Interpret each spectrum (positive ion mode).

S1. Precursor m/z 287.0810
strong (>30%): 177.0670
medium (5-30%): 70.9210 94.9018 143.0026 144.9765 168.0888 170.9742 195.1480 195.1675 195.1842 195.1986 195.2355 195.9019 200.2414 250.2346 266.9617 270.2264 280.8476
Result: Tentative composition C9H21O6P2+. A better scan would help confirm this. Estimated probability 0.71. Observed at 11.8 min.
Structure candidates for C9H20O6P2 [M+H]+, most likely first: CCC1(COP(C)(=O)OC)COP(C)(=O)OC1, p=0.29 | not listed, p=0.71

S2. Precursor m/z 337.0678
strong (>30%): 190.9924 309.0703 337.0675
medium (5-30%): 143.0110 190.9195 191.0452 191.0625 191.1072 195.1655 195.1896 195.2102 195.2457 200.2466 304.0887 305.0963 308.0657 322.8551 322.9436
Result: Tentative composition C23H13OS+. Observed at 10.7 min.

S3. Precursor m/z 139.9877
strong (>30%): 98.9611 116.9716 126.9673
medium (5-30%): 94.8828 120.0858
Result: Reads as inorganic or metal-containing ion. Estimated probability 0.65. Observed at 10.8 min.

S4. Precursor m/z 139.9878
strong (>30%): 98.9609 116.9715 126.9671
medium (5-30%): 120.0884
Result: Reads as inorganic or metal-containing ion. Estimated probability 0.65. Observed at 10.1 min.

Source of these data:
Organism: Homo sapiens
MS platform: LTQ Orbitrap
Study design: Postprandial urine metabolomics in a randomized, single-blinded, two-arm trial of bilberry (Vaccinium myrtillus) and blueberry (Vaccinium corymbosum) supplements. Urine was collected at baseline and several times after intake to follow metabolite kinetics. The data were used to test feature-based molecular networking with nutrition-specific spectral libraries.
Material: urine
Time: 360 min
Treatment: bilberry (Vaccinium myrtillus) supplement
Method: positive ionization, DDA, LTQ Orbitrap
Title: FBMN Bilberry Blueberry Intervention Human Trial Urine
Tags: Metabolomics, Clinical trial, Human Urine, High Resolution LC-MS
